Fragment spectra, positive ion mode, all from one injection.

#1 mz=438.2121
mz[93.0701]=1476 C7H9+
mz[153.0455]=1522
mz[297.1489]=1738 C19H21O3+
mz[311.1639]=1927 C20H23O3+
mz[315.1592]=1652 C19H23O4+
mz[325.1435]=1682 C20H21O4+
mz[329.1751]=1881 C20H25O4+
mz[339.1593]=2255 C21H23O4+ (loss of CH9NO4)
mz[339.1963]=1533
mz[343.1544]=2063 C20H23O5+ (loss of C2H9NO3)
mz[357.1697]=4529 C21H25O5+ (loss of CH7NO3)
mz[357.2074]=1622
mz[361.1652]=1493 C20H25O6+ (loss of C2H7NO2)
mz[375.1806]=3821 C21H27O6+ (loss of CH5NO2)
mz[384.1739]=1761
mz[385.1646]=4233 C22H25O6+ (loss of 2 H2O + NH3)
mz[385.2031]=2487
mz[403.1755]=7969 C22H27O7+ (loss of H2O + NH3)
mz[403.2147]=2168
mz[420.1499]=10000
mz[421.1880]=6084
mz[438.2131]=1465 C22H32NO8+ (precursor)
Interpretation: Likely formula C22H28O8 ([M+NH4]+, ion C22H32NO8+). Confidence 0.94. Retention 385 s.

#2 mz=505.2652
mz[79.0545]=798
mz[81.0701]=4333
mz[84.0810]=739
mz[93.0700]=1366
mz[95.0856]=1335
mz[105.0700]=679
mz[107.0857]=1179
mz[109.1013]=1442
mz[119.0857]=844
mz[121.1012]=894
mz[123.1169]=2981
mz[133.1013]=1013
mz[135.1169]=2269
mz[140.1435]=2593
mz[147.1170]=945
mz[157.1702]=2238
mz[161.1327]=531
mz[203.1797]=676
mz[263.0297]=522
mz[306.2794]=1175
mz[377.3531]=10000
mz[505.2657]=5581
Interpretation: Low-mass fragments fit 161.1327 C12H17+, 157.1702 C9H21N2+, 147.1170 C11H15+, 140.1435 C9H18N+, 135.1169 C10H15+, 133.1013 C10H13+, 123.1169 C9H15+, 121.1012 C9H13+, 119.0857 C9H11+, 109.1013 C8H13+, 107.0857 C8H11+, 105.0700 C8H9+, 95.0856 C7H11+, 93.0700 C7H9+, 84.0810 C5H10N+, 81.0701 C6H9+, 79.0545 C6H7+. Retention 394 s.

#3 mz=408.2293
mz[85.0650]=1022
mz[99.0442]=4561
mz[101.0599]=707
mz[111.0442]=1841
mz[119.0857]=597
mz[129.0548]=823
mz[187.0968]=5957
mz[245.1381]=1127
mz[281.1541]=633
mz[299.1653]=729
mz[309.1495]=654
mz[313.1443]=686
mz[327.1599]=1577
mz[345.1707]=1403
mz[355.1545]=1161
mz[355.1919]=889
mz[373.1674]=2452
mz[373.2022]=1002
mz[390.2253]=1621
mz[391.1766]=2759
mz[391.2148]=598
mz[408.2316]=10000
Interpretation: Low-mass fragments fit 129.0548 C6H9O3+, 119.0857 C9H11+, 111.0442 C6H7O2+, 101.0599 C5H9O2+, 99.0442 C5H7O2+, 85.0650 C5H9O+. Retention 400 s.

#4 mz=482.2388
mz[81.0701]=3540 C6H9+
mz[84.0810]=6050
mz[95.0856]=3459 C7H11+
mz[107.0857]=3555 C8H11+
mz[109.0651]=3560 C7H9O+
mz[119.0857]=3281 C9H11+
mz[123.0807]=3362 C8H11O+
mz[133.1014]=3354 C10H13+
mz[145.1013]=3438 C11H13+
mz[165.0910]=3032 C10H13O2+
mz[293.2669]=4458
mz[369.1701]=3560 C22H25O5+
mz[383.1855]=4854 C23H27O5+ (loss of CH9NO4)
mz[387.1812]=3142 C22H27O6+ (loss of C2H9NO3)
mz[401.1985]=5806
mz[411.1761]=3503
mz[415.1779]=3223
mz[419.2126]=3530
mz[429.1881]=7290
mz[446.4185]=3394
mz[447.2058]=10000
mz[465.2207]=6294
Interpretation: Ion formula C24H36NO9+; adduct and structure open. Confidence 1.00. Retention 402 s.

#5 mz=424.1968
mz[255.1384]=2220 C17H19O2+
mz[269.1538]=2208 C18H21O2+
mz[283.1331]=2708 C18H19O3+
mz[297.1487]=2822 C19H21O3+
mz[301.1437]=2295 C18H21O4+
mz[315.1591]=3083 C19H23O4+
mz[325.1432]=2961 C20H21O4+ (loss of CH9NO4)
mz[325.1802]=3547
mz[329.1383]=3149 C19H21O5+ (loss of C2H9NO3)
mz[329.1754]=2527 C20H25O4+ (loss of CH5NO4)
mz[343.1538]=5068 C20H23O5+ (loss of CH7NO3)
mz[343.1913]=6309
mz[347.1487]=2228 C19H23O6+ (loss of C2H7NO2)
mz[353.1752]=2827
mz[361.1646]=5884 C20H25O6+ (loss of CH5NO2)
mz[371.1481]=4370
mz[371.1859]=6465
mz[375.1415]=2339
mz[389.1581]=8931
mz[389.1971]=10000
mz[407.1694]=7896 C21H27O8+ (loss of NH3)
mz[407.2091]=4678
Interpretation: Likely formula C21H26O8 ([M+NH4]+, ion C21H30NO8+). Confidence 0.92. Retention 403 s.

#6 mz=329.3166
mz[93.0701]=165 C7H9+
mz[105.0701]=233 C8H9+
mz[111.1169]=200 C8H15+
mz[119.0857]=473 C9H11+
mz[120.0890]=1471
mz[123.0808]=228 C8H11O+
mz[124.0837]=210
mz[128.1435]=1083 C8H18N+
mz[142.1593]=3616 C9H20N+
mz[146.1542]=264 C8H20NO+
mz[148.0840]=939
mz[159.0805]=206
mz[166.0945]=422
mz[167.1024]=992
mz[170.1542]=2314 C10H20NO+
mz[184.1049]=167
mz[188.1648]=632 C10H22NO2+
mz[266.1476]=177
mz[294.1417]=258
mz[311.1667]=195
mz[312.1519]=204
mz[329.3167]=10000 C19H41N2O2+ (precursor)
Interpretation: Likely formula C19H40N2O2 ([M+H]+, ion C19H41N2O2+). A better scan would help confirm this. Confidence 0.90. Retention 405 s.

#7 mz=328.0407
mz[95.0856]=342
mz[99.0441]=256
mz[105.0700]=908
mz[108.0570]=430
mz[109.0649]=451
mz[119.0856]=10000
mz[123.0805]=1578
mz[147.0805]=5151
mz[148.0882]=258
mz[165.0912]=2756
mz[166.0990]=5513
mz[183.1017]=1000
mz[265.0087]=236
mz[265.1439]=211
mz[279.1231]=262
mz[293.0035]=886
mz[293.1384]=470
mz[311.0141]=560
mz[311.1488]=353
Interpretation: Candidate ion formulas, none certain: C14H15ClNO4S+ (score 0.37, explains 87%). Low-mass fragments fit 123.0805 C8H11O+, 119.0856 C9H11+, 105.0700 C8H9+. Retention 408 s.

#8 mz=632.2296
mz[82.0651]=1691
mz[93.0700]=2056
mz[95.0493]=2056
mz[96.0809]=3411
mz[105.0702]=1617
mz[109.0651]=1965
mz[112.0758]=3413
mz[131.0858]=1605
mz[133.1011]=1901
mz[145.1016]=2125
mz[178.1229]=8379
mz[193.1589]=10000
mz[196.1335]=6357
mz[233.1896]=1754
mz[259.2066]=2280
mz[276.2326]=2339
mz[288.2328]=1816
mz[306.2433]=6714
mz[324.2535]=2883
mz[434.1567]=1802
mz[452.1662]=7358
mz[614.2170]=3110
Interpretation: Candidate ion formulas, none certain: C38H34NO8+ (score 0.32, explains 96%). Losses from the precursor: C6H12O6 to 452.1662. Low-mass fragments fit 145.1016 C11H13+, 133.1011 C10H13+, 131.0858 C10H11+, 112.0758 C6H10NO+, 109.0651 C7H9O+, 105.0702 C8H9+, 96.0809 C6H10N+, 95.0493 C6H7O+, 93.0700 C7H9+, 82.0651 C5H8N+. Retention 409 s.

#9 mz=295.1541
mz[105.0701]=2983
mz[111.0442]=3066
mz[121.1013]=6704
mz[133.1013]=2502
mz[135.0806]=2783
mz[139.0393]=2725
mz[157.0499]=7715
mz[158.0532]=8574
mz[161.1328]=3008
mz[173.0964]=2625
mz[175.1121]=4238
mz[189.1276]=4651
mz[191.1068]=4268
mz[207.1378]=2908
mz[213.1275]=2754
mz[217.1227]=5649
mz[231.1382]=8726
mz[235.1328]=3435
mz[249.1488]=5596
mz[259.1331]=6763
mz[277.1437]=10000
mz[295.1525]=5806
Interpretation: Losses from the precursor: H2O to 277.1437, 2 H2O to 259.1331, CH2O2 to 249.1488, CH2O2 + H2O to 231.1382. Low-mass fragments fit 161.1328 C12H17+, 157.0499 C7H9O4+, 139.0393 C7H7O3+, 135.0806 C9H11O+, 133.1013 C10H13+, 121.1013 C9H13+, 111.0442 C6H7O2+, 105.0701 C8H9+. Retention 409 s.

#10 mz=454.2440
mz[87.0442]=5136 C4H7O2+
mz[96.0809]=1983
mz[109.0648]=1471 C7H9O+
mz[164.0475]=2046 C9H8O3+•
mz[182.1179]=2049 C10H16NO2+
mz[264.0425]=2204
mz[300.0186]=10000
mz[302.0155]=2370
mz[341.1754]=1497 C21H25O4+
mz[355.1911]=2273 C22H27O4+ (loss of CH9NO4)
mz[359.1864]=1508 C21H27O5+ (loss of C2H9NO3)
mz[373.1642]=2273 C21H25O6+ (loss of C2H11NO2)
mz[373.2018]=3056 C22H29O5+ (loss of CH7NO3)
mz[383.1855]=1551 C23H27O5+ (loss of H9NO3)
mz[391.1706]=2065
mz[391.2213]=1500
mz[401.1989]=3852
mz[419.1669]=2633
mz[419.2076]=4827 C23H31O7+ (loss of H2O + NH3)
mz[435.9897]=2128
mz[437.1687]=1975
mz[437.2212]=1898
Interpretation: Tentative composition C23H36NO8+. Confidence 0.56. Retention 411 s.

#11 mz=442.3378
mz[97.0648]=344
mz[99.0806]=400
mz[101.0962]=294
mz[109.0649]=306
mz[115.0755]=1013 C6H11O2+
mz[117.0911]=10000 C6H13O2+
mz[175.1331]=4224 C9H19O3+
mz[233.1750]=1476 C12H25O4+
mz[251.1855]=727 C12H27O5+
mz[315.1594]=301
mz[343.1910]=370
mz[347.1492]=354
mz[361.1646]=425
mz[361.2022]=368
mz[371.1867]=297
mz[379.1761]=436
mz[389.1579]=385
mz[389.1971]=580
mz[407.1689]=803
mz[407.2085]=622
mz[425.1757]=436
mz[425.3108]=1448 C21H45O8+ (loss of NH3)
Interpretation: Likely PPG (7), CC(O)COC(C)COC(C)COC(C)COC(C)COC(C)COC(C)CO (C21H44O8, [M+NH4]+). Confidence 0.72. Retention 413 s.
Structure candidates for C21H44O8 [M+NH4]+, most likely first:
PPG (7), CC(O)COC(C)COC(C)COC(C)COC(C)COC(C)COC(C)CO, p=0.72
CC(O)COCC(C)OCC(C)OCC(C)OCC(C)OCC(C)OCC(C)O, p=0.04
not listed, p=0.24

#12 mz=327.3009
mz[85.0649]=120
mz[93.0700]=119
mz[95.0857]=119
mz[107.0856]=183 C8H11+
mz[109.0650]=119
mz[109.1013]=713 C8H13+
mz[119.0856]=139 C9H11+
mz[123.0805]=117
mz[126.1279]=2537 C8H16N+
mz[127.1119]=1531 C8H15O+
mz[133.1012]=120
mz[142.1592]=3442 C9H20N+
mz[144.1384]=1073 C8H18NO+
mz[145.1017]=125
mz[168.1385]=952 C10H18NO+
mz[186.1491]=2686 C10H20NO2+
mz[263.1647]=110
mz[291.1590]=139
mz[292.1259]=109
mz[292.1619]=211
mz[310.1723]=261
mz[327.3010]=10000 C19H39N2O2+ (precursor)
Interpretation: Tentative composition C19H39N2O2+. Confidence 0.75. Retention 415 s.

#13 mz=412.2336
mz[181.0862]=2386 C10H13O3+
mz[271.1333]=2474
mz[285.1487]=2632 C18H21O3+
mz[299.1281]=2394 C18H19O4+
mz[299.1643]=2473 C19H23O3+
mz[303.1593]=2817 C18H23O4+
mz[313.1804]=2766 C20H25O3+ (loss of CH9NO4)
mz[317.1386]=3518 C18H21O5+ (loss of C3H13NO2)
mz[317.1754]=2426 C19H25O4+ (loss of C2H9NO3)
mz[327.1595]=2705 C20H23O4+ (loss of CH11NO3)
mz[331.1540]=5205 C19H23O5+ (loss of C2H11NO2)
mz[331.1905]=3330 C20H27O4+ (loss of CH7NO3)
mz[335.1492]=2615 C18H23O6+ (loss of C3H11NO)
mz[345.1331]=2568
mz[349.1649]=4880 C19H25O6+ (loss of C2H9NO)
mz[359.1481]=3828
mz[359.1860]=5713 C21H27O5+ (loss of 2 H2O + NH3)
mz[363.1436]=3257
mz[377.1588]=10000
mz[377.1974]=5947 C21H29O6+ (loss of H2O + NH3)
mz[395.1698]=5547
mz[395.2087]=2610
Interpretation: Likely formula C21H30O7 ([M+NH4]+, ion C21H34NO7+). Confidence 0.93. Retention 416 s.

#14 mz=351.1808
mz[101.0599]=9209 C5H9O2+
mz[107.0857]=3777 C8H11+
mz[109.0651]=3965 C7H9O+
mz[119.0857]=4233 C9H11+
mz[135.0807]=3589 C9H11O+
mz[145.1013]=3672 C11H13+
mz[159.1169]=3645 C12H15+
mz[165.0911]=5156 C10H13O2+
mz[171.1170]=3679 C13H15+
mz[173.0964]=3501 C12H13O+
mz[205.1228]=4470 C13H17O2+
mz[245.1541]=4141 C16H21O2+
mz[255.1383]=3523 C17H19O2+ (loss of C2H8O4)
mz[269.1539]=3923 C18H21O2+ (loss of CH6O4)
mz[273.1489]=4824 C17H21O3+ (loss of C2H6O3)
mz[287.1644]=6362 C18H23O3+ (loss of CH2O2 + H2O)
mz[305.1749]=4299 C18H25O4+ (loss of CH2O2)
mz[315.1590]=5762 C19H23O4+ (loss of 2 H2O)
mz[316.1623]=5181
mz[333.1702]=9658 C19H25O5+ (loss of H2O)
mz[334.1714]=7788
mz[351.1805]=10000 C19H27O6+ (precursor)
Interpretation: Likely formula C19H26O6 ([M+H]+, ion C19H27O6+). Confidence 0.85. Retention 418 s.

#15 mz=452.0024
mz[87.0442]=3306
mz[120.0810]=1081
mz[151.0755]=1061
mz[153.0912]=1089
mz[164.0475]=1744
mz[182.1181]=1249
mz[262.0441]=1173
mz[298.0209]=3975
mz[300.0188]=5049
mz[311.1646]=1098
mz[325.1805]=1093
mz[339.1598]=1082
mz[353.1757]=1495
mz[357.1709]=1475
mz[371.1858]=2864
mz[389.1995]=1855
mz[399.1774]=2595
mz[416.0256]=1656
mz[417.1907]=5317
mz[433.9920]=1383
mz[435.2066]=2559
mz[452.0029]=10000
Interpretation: Losses from the precursor: H2O to 433.9920, HCl to 416.0256. Low-mass fragments fit 153.0912 C9H13O2+, 151.0755 C9H11O2+, 120.0810 C8H10N+, 87.0442 C4H7O2+. Possible markers: 120.0810 (phenylalanine immonium). Retention 419 s.

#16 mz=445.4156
mz[81.0702]=331
mz[84.0810]=10000 C5H10N+
mz[93.0701]=206
mz[95.0856]=411 C7H11+
mz[105.0701]=228
mz[107.0856]=320
mz[109.0650]=212
mz[109.1014]=324
mz[119.0857]=240
mz[121.1014]=275
mz[123.1171]=263
mz[138.1280]=1005 C9H16N+
mz[140.1435]=866 C9H18N+
mz[147.1167]=218
mz[208.2063]=2964 C14H26N+
mz[274.2531]=1231 C19H32N+
mz[292.2638]=4631 C19H34NO+
mz[445.4157]=4175 C29H53N2O+ (precursor)
Interpretation: Likely formula C29H52N2O ([M+H]+, ion C29H53N2O+). Confidence 0.76. Retention 422 s.
Structure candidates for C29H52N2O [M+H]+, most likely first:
CC(C)=CCNCCCCN(CC=C(C)C)CC1C(C)=CCC2C(C)(C)C(O)CCC12C, p=0.16
not listed, p=0.84

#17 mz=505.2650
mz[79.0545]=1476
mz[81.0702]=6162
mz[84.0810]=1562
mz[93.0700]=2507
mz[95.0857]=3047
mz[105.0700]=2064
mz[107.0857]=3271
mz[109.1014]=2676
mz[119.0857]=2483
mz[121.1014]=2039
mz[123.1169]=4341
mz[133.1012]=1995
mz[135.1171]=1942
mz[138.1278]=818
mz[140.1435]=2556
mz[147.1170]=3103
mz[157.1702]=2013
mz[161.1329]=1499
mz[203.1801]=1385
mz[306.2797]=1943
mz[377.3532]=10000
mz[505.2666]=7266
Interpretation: Low-mass fragments fit 161.1329 C12H17+, 157.1702 C9H21N2+, 147.1170 C11H15+, 140.1435 C9H18N+, 138.1278 C9H16N+, 135.1171 C10H15+, 133.1012 C10H13+, 123.1169 C9H15+, 121.1014 C9H13+, 119.0857 C9H11+, 109.1014 C8H13+, 107.0857 C8H11+, 105.0700 C8H9+, 95.0857 C7H11+, 93.0700 C7H9+, 84.0810 C5H10N+, 81.0702 C6H9+, 79.0545 C6H7+. Possible markers: 84.0810 (lysine or pipecolate immonium). Retention 424 s.

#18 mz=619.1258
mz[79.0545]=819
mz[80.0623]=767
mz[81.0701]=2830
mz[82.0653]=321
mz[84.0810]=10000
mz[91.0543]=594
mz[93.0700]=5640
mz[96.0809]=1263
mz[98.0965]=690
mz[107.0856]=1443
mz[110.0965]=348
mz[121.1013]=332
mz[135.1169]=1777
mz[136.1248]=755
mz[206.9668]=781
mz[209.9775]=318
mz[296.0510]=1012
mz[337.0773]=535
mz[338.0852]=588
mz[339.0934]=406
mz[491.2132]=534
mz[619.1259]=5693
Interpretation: Low-mass fragments fit 135.1169 C10H15+, 107.0856 C8H11+, 98.0965 C6H12N+, 96.0809 C6H10N+, 93.0700 C7H9+, 91.0543 C7H7+, 84.0810 C5H10N+, 81.0701 C6H9+, 79.0545 C6H7+. Possible markers: 84.0810 (lysine or pipecolate immonium). Retention 427 s.

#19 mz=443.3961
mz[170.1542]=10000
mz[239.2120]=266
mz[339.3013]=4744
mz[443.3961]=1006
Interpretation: Candidate ion formulas, none certain: C24H51N4O3+ (score 0.66, explains 94%). The first would be C24H50N4O3 as [M+H]+. If C24H51N4O3+: main product ions: 339.3013 C20H39N2O2+, 170.1542 C10H20NO+. Retention 431 s.

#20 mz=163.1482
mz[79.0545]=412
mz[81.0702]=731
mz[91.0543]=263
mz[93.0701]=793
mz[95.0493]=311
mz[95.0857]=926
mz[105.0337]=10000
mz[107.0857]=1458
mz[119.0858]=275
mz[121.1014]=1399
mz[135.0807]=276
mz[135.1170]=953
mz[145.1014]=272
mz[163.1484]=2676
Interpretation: Ion formula C12H19+; adduct and structure open. Retention 433 s.

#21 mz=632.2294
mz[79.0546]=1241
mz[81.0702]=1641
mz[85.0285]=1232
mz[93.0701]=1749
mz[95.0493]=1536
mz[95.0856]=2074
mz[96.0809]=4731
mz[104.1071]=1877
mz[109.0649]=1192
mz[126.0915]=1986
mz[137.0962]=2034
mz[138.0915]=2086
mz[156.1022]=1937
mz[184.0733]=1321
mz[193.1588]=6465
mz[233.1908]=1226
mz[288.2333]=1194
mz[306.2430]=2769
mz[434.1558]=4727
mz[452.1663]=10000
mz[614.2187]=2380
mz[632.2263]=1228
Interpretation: Candidate ion formulas, none certain: C26H38N3O15+ (score 0.15, explains 100%). Losses from the precursor: H2O to 614.2187, C6H12O6 to 452.1663. Low-mass fragments fit 156.1022 C8H14NO2+, 138.0915 C8H12NO+, 137.0962 C9H13O+, 126.0915 C7H12NO+, 109.0649 C7H9O+, 104.1071 C5H14NO+, 96.0809 C6H10N+, 95.0856 C7H11+, 95.0493 C6H7O+, 93.0701 C7H9+, 85.0285 C4H5O2+, 81.0702 C6H9+, 79.0546 C6H7+. Possible markers: 104.1071 (choline). Retention 434 s.

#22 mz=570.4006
mz[83.0495]=648 C5H7O+
mz[93.0700]=694 C7H9+
mz[95.0492]=1300 C6H7O+
mz[95.0857]=969 C7H11+
mz[97.0648]=639 C6H9O+
mz[105.0702]=624 C8H9+
mz[107.0855]=1079 C8H11+
mz[109.0650]=1576 C7H9O+
mz[109.1012]=676 C8H13+
mz[119.0857]=671 C9H11+
mz[121.0647]=798 C8H9O+
mz[123.0807]=1143 C8H11O+
mz[133.1014]=665 C10H13+
mz[135.0813]=784 C9H11O+
mz[149.0968]=671 C10H13O+
mz[156.1023]=1357 C8H14NO2+
mz[161.0966]=781 C11H13O+
mz[163.1123]=626 C11H15O+
mz[496.3620]=825
mz[534.3784]=1139 C31H52NO6+ (loss of 2 H2O)
mz[552.3901]=2477 C31H54NO7+ (loss of H2O)
mz[570.4016]=10000 C31H56NO8+ (precursor)
Interpretation: Likely formula C31H55NO8 ([M+H]+, ion C31H56NO8+). A better scan would help confirm this. Confidence 0.81. Retention 436 s.

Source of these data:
Source given for the study: Ocean Environmental Samples
MS platform: Q Exactive
Sample: method: Q Exactive LC-MS
Study: 220420 PlumesBlooms EnvMetabOrbi
